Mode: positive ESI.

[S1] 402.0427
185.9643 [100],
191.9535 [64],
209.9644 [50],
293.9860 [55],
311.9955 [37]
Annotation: Reads as inorganic or metal-containing ion.

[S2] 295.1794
81.0701 [5] "C6H9+",
234.9877 [4],
277.1694 [9] "C19H21N2+ (loss of H2O)",
295.1797 [100] "C19H23N2O+ precursor"
Annotation: Likely cinchonine, C=CC1CN2CCC1CC2C(O)c1ccnc2ccccc12 (C19H22N2O, [M+H]+).
Candidates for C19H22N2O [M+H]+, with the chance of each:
  cinchonine, C=CC1CN2CCC1CC2C(O)c1ccnc2ccccc12 0.70
  not listed 0.30

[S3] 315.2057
79.0216 [6],
138.1283 [12] "C9H16N+",
177.0545 [9],
297.1964 [7] "C19H25N2O+ (loss of H2O)",
315.2064 [100] "C19H27N2O2+ precursor"
Annotation: Ion C19H27N2O2+, likely [M+H]+ of C19H26N2O2; structure open. Class: Indoles and derivatives. A better scan would help confirm this.
Candidates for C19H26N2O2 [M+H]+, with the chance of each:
  CCC1CN2CCC1CC2C12Nc3ccccc3C1(O)CCO2 0.21
  Dihydroquinamine, CC1CC2CCC1CC2(N)C12Nc3ccccc3C1(O)CCO2 0.04
  not listed 0.75

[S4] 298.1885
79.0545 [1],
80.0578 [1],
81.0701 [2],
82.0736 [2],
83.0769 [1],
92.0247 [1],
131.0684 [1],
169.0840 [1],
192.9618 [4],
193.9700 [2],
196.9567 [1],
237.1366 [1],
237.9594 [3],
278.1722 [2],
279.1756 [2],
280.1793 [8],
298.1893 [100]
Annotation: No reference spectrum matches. No formula scored well. Precursor loses H2O to 280.1793. By mass alone: 92.0247 C4H2N3+, 81.0701 C6H9+, 79.0545 C6H7+.

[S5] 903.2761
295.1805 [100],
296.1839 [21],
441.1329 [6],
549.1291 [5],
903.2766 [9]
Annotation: The ion is C39H51O24+. A better scan would help confirm this. Some main peaks are unassigned, so the spectrum may be mixed.

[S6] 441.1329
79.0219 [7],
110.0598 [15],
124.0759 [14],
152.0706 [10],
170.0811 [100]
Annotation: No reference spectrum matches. Formula candidates: C19H25N2O8S+ 0.27. By mass alone: 170.0811 C8H12NO3+, 152.0706 C8H10NO2+, 124.0759 C7H10NO+, 110.0598 C6H8NO+.

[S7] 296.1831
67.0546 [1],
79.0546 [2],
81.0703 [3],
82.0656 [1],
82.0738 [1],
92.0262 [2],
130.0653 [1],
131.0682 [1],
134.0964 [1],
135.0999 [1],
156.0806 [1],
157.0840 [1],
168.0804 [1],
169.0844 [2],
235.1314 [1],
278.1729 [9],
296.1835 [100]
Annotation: The ion is C19H23N2O+. The selected precursor is its M+1 isotope peak.

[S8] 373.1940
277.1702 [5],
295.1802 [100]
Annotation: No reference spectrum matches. Formula candidates: C21H29N2O2S+ 0.86. The first would be C21H28N2O2S as [M+H]+. Under C21H29N2O2S+: fragment formulas: 295.1802 C19H23N2O+, 277.1702 C19H21N2+.

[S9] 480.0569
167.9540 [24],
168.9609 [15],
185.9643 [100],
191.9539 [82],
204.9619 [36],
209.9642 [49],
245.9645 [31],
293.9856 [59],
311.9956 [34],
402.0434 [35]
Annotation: Reads as inorganic or metal-containing ion.

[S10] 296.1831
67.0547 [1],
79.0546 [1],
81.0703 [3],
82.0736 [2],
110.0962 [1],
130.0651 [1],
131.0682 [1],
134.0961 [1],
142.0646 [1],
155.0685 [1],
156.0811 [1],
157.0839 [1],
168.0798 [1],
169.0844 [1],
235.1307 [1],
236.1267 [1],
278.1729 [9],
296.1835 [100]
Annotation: The ion is C19H23N2O+. The selected precursor is its M+1 isotope peak.

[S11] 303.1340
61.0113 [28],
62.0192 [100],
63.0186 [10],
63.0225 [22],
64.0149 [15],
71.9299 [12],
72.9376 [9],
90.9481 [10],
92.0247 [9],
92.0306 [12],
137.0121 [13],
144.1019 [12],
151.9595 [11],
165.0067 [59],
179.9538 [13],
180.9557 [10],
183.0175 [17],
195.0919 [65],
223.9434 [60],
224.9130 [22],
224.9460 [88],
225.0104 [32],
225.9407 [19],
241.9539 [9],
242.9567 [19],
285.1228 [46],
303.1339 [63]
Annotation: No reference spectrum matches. No formula scored well. Precursor loses H2O to 285.1228. By mass alone: 144.1019 C7H14NO2+, 92.0247 C4H2N3+.

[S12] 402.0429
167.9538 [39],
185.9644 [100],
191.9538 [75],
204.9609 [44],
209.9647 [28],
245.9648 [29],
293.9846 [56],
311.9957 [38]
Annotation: Reads as inorganic or metal-containing ion.

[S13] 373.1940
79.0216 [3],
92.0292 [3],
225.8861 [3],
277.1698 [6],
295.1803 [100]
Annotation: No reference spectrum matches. Formula candidates: C21H29N2O2S+ 0.85. The first would be C21H28N2O2S as [M+H]+. Under C21H29N2O2S+: main product ions: 295.1803 C19H23N2O+, 277.1698 C19H21N2+.

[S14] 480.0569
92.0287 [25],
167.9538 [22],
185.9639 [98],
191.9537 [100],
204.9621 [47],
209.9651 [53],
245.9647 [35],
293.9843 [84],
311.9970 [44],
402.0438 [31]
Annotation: Reads as inorganic or metal-containing ion.

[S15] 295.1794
55.0549 [10] "C4H7+",
97.1010 [38] "C7H13+",
115.1114 [25] "C7H15O+",
234.9878 [9],
277.1693 [11] "C19H21N2+ (loss of H2O)",
295.1796 [100] "C19H23N2O+ precursor"
Annotation: [M+H]+ of C19H22N2O; best candidate, uncertain: cinchonine, C=CC1CN2CCC1CC2C(O)c1ccnc2ccccc12. A better scan would help confirm this.
Candidates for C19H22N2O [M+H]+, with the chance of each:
  cinchonine, C=CC1CN2CCC1CC2C(O)c1ccnc2ccccc12 0.57
  C=CC=CCCN1CCC1C(O)c1ccnc2ccccc12 0.05
  C=CC=CN1CCCCC1C(O)c1ccnc2ccccc12 0.04
  not listed 0.34

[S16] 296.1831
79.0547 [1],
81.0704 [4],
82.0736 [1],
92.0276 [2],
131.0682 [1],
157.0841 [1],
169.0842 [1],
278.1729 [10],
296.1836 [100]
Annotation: Best ion formula, uncertain: C19H23N2O+. The selected precursor is its M+1 isotope peak.

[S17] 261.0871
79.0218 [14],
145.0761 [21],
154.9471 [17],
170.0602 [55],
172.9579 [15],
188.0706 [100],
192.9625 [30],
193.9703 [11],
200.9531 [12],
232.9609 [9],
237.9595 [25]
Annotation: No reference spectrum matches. Formula candidates: C13H13N2O4+ 0.56. The first would be C13H12N2O4 as [M+H]+. Under C13H13N2O4+: fragments: 188.0706 C11H10NO2+, 170.0602 C11H8NO+, 145.0761 C9H9N2+.

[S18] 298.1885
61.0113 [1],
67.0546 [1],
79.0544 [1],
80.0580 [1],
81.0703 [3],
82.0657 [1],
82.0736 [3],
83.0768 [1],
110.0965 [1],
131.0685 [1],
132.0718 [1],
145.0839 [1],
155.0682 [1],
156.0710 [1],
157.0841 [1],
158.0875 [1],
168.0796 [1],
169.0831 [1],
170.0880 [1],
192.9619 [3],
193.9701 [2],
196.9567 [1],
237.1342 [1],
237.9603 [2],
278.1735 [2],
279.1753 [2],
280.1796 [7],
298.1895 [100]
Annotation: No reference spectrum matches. No formula scored well. By mass alone: 110.0965 C7H12N+, 81.0703 C6H9+, 79.0544 C6H7+, 67.0546 C5H7+.

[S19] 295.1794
136.0754 [13] "C8H10NO+",
144.0805 [13] "C10H10N+",
217.0960 [6],
234.9875 [9],
277.1692 [14] "C19H21N2+ (loss of H2O)",
295.1796 [100] "C19H23N2O+ precursor"
Annotation: [M+H]+ of C19H22N2O; best candidate, uncertain: cinchonine, C=CC1CN2CCC1CC2C(O)c1ccnc2ccccc12. A better scan would help confirm this.
Candidates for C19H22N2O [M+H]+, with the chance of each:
  cinchonine, C=CC1CN2CCC1CC2C(O)c1ccnc2ccccc12 0.68
  not listed 0.32
